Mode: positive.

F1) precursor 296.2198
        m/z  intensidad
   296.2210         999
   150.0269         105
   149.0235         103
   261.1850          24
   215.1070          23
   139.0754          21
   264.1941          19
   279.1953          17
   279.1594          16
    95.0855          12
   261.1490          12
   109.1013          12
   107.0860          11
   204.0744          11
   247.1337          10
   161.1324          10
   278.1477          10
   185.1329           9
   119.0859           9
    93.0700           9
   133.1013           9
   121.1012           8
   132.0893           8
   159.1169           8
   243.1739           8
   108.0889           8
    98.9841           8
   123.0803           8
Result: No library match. No confident formula. Neutral losses: CH4O to 264.1941. By mass alone: 123.0803 C8H11O+, 95.0855 C7H11+, 93.0700 C7H9+. Eluted at 565 s.

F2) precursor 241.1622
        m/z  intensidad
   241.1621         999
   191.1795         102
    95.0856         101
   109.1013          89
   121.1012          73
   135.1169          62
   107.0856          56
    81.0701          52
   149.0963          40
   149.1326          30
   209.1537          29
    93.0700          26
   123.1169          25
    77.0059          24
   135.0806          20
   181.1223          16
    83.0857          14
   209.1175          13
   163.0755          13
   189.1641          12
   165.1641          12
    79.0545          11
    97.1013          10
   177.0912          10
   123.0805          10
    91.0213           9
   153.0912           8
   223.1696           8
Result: Ion C14H25OS+, likely [M+H]+ of C14H24OS; structure open. Eluted at 572 s.

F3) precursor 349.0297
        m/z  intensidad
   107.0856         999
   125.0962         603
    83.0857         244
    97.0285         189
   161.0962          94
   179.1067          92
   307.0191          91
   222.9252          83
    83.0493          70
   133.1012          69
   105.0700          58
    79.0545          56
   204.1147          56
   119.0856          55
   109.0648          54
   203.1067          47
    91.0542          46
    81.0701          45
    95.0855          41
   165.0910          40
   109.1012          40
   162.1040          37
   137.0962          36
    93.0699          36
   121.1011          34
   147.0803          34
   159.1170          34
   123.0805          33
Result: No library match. Candidate ion formulas, none certain: C14H14BrN4O2+ (89% of fragment height). By mass alone: 133.1012 C10H13+, 125.0962 C8H13O+, 107.0856 C8H11+, 105.0700 C8H9+, 97.0285 C5H5O2+, 83.0857 C6H11+, 83.0493 C5H7O+, 79.0545 C6H7+. Eluted at 576 s.

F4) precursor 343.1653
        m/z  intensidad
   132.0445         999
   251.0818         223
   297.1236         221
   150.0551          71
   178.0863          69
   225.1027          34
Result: [M+H]+ of C19H22N2O4; a weak lead is CCOC(=O)Nc1ccccc1Cc1ccccc1NC(=O)OCC or something close to it. Likely class: Benzene and substituted derivatives. Eluted at 577 s.
Chance of each structure for C19H22N2O4 [M+H]+: CCOC(=O)Nc1ccccc1Cc1ccccc1NC(=O)OCC (0.32); CCOC(=O)Nc1ccc(Cc2ccc(NC(=O)OCC)cc2)cc1 (0.26); CCOC(=O)Nc1ccc(Cc2ccccc2NC(=O)OCC)cc1 (0.06); other (0.36)

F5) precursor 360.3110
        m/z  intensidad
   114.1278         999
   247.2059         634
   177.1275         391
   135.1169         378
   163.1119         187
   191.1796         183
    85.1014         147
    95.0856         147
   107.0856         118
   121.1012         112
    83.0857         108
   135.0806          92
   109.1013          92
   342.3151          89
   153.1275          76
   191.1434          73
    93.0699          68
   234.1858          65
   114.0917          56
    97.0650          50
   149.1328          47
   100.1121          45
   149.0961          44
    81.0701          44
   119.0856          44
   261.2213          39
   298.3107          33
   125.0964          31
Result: Best ion formula, uncertain: C20H42NO4+. A better scan would help confirm this. Eluted at 583 s.

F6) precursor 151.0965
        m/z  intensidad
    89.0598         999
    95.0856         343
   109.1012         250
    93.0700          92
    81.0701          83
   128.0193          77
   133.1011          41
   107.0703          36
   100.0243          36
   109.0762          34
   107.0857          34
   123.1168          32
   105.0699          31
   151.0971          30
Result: [M+H]+ of C6H14O4; a weak lead is Triethylene glycol, OCCOCCOCCO or something close to it. Likely class: Organooxygen compounds. Eluted at 587 s.
Chance of each structure for C6H14O4 [M+H]+: Triethylene glycol, OCCOCCOCCO (0.45); other (0.55)

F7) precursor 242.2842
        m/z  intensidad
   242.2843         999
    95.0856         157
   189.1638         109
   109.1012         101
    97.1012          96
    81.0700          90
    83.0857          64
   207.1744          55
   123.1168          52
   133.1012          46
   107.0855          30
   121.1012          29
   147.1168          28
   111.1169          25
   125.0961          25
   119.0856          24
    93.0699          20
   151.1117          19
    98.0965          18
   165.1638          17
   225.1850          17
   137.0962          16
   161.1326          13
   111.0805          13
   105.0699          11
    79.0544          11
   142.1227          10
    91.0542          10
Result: Best ion formula, uncertain: C16H36N+. Eluted at 590 s.

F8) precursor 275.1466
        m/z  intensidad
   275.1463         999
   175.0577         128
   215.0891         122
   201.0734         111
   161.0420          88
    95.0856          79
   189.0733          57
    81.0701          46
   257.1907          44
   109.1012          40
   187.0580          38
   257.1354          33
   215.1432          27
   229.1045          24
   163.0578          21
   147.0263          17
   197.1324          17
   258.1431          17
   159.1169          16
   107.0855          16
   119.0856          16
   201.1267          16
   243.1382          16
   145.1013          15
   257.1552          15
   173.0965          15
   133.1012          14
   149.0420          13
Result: Best ion formula, uncertain: C17H23OS+. Eluted at 598 s.

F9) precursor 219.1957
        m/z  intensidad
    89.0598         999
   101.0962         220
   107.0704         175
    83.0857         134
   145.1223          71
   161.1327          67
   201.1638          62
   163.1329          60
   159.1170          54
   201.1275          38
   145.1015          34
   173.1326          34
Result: [M+H]+ of C12H26O3; a weak lead is 1-[2-(2-butoxyethoxy)ethoxy]butane, CCCCOCCOCCOCCCC or something close to it. Likely class: Organooxygen compounds. Eluted at 602 s.

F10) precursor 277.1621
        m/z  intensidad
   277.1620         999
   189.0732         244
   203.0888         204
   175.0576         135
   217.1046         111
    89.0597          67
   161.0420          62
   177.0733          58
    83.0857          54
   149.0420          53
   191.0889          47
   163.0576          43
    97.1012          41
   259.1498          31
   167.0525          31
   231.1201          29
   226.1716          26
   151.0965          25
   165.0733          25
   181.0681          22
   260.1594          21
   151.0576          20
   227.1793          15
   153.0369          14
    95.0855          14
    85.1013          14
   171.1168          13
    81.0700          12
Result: Best ion formula, uncertain: C17H25OS+. A better scan would help confirm this. Eluted at 604 s.

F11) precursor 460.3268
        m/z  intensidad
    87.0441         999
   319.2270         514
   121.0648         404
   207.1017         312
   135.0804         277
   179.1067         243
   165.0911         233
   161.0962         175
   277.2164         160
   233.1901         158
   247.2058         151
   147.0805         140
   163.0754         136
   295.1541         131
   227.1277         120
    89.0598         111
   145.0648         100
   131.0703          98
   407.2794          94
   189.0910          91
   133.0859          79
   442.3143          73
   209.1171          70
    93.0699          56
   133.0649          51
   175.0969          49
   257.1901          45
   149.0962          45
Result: Ion C24H46NO7+, likely [M+NH4]+ of C24H42O7; structure open. Eluted at 613 s.

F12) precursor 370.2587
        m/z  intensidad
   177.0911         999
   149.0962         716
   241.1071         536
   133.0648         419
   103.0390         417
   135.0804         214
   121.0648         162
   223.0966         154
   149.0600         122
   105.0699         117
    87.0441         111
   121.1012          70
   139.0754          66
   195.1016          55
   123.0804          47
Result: Ion C20H36NO5+, likely [M+NH4]+ of C20H32O5; structure open. Eluted at 629 s.
Chance of each structure for C20H32O5 [M+NH4]+: CC(C)(C)CC(C)(C)c1ccc(OCCOCCOCC(=O)O)cc1 (in silico) (0.13); CCCCCC(C)(C)c1ccc(OCCOCCOCC(=O)O)cc1 (0.10); 2-[2-[2-(4-octylphenoxy)ethoxy]ethoxy]acetic acid, CCCCCCCCc1ccc(OCCOCCOCC(=O)O)cc1 (0.03); other (0.74)

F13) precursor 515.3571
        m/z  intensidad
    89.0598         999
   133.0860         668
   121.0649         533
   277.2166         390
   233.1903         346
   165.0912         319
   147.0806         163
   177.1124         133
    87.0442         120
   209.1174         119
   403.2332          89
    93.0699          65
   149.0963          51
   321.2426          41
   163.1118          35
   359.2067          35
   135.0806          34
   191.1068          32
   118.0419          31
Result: [M+H]+ of C28H50O8, probably CC(C)(C)CC(C)(C)c1ccc(OCCOCCOCCOCCOCCOCCOCCO)cc1. Likely class: Benzene and substituted derivatives. Eluted at 629 s.
Chance of each structure for C28H50O8 [M+H]+: CC(C)(C)CC(C)(C)c1ccc(OCCOCCOCCOCCOCCOCCOCCO)cc1 (0.70); other (0.30)

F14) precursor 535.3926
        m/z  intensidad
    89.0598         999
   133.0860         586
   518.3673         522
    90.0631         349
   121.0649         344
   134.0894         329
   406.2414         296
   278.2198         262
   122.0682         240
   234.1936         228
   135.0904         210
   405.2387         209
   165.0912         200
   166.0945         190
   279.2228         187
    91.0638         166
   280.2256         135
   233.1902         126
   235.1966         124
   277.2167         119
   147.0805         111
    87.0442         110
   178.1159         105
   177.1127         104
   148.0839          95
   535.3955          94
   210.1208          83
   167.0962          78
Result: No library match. No confident formula. Neutral losses: NH3 to 518.3673. By mass alone: 165.0912 C10H13O2+, 133.0860 C6H13O3+, 121.0649 C8H9O+, 89.0598 C4H9O2+, 87.0442 C4H7O2+. Possible markers: 133.0860 (polyethylene glycol unit), 89.0598 (polyethylene glycol unit). Eluted at 630 s.

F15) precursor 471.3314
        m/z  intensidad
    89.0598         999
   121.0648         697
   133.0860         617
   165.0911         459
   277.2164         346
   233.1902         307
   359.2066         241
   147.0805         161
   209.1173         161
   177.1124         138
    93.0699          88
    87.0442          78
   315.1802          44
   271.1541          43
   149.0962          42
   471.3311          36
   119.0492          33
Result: [M+H]+ of C26H46O7; best candidate, uncertain: CC(C)(C)CC(C)(C)c1ccc(OCCOCCOCCOCCOCCOCCO)cc1. Likely class: Benzene and substituted derivatives. Eluted at 630 s.
Chance of each structure for C26H46O7 [M+H]+: CC(C)(C)CC(C)(C)c1ccc(OCCOCCOCCOCCOCCOCCO)cc1 (0.64); other (0.36)

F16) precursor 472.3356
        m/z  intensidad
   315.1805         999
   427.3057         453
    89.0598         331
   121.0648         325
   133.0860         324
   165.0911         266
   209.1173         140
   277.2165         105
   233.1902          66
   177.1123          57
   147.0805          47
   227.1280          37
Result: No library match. No confident formula. By mass alone: 133.0860 C6H13O3+, 121.0648 C8H9O+, 89.0598 C4H9O2+. Possible markers: 133.0860 (polyethylene glycol unit), 89.0598 (polyethylene glycol unit). Eluted at 631 s.

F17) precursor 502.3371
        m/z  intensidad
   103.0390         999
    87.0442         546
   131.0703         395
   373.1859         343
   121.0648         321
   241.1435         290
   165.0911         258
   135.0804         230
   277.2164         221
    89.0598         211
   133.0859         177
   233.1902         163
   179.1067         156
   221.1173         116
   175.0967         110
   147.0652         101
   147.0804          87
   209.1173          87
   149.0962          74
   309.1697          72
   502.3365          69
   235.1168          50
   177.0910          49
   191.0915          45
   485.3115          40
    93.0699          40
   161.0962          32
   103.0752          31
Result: [M+NH4]+ of C26H44O8; best candidate, uncertain: CC(C)(C)CC(C)(C)c1ccc(OCCOCCOCCOCCOCCOCC(=O)O)cc1. Eluted at 633 s.
Chance of each structure for C26H44O8 [M+NH4]+: CC(C)(C)CC(C)(C)c1ccc(OCCOCCOCCOCCOCCOCC(=O)O)cc1 (0.59); CCCCCCCCc1ccc(OCCOCCOCCOCCOCCOCC(=O)O)cc1 (0.12); CCCCCC(C)(C)c1ccc(OCCOCCOCCOCCOCCOCC(=O)O)cc1 (0.03); other (0.26)

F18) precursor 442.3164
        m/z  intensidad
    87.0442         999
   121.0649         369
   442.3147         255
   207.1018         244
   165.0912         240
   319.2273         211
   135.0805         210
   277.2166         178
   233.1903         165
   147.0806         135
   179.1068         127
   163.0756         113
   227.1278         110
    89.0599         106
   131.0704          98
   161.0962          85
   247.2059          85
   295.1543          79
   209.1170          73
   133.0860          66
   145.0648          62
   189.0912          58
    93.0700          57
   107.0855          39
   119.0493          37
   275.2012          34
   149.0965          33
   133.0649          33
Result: Ion C24H44NO6+, likely [M+NH4]+ of C24H40O6; structure open. Eluted at 634 s.

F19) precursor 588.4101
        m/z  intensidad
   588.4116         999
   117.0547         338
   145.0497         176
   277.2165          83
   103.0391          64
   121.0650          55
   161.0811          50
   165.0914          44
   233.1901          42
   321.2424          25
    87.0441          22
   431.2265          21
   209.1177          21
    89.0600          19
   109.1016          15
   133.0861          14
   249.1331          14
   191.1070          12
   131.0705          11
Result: Best ion formula, uncertain: C31H58NO9+. Eluted at 647 s.

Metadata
Source given for the study: environmental samples
Acquired on: Q Exactive
Study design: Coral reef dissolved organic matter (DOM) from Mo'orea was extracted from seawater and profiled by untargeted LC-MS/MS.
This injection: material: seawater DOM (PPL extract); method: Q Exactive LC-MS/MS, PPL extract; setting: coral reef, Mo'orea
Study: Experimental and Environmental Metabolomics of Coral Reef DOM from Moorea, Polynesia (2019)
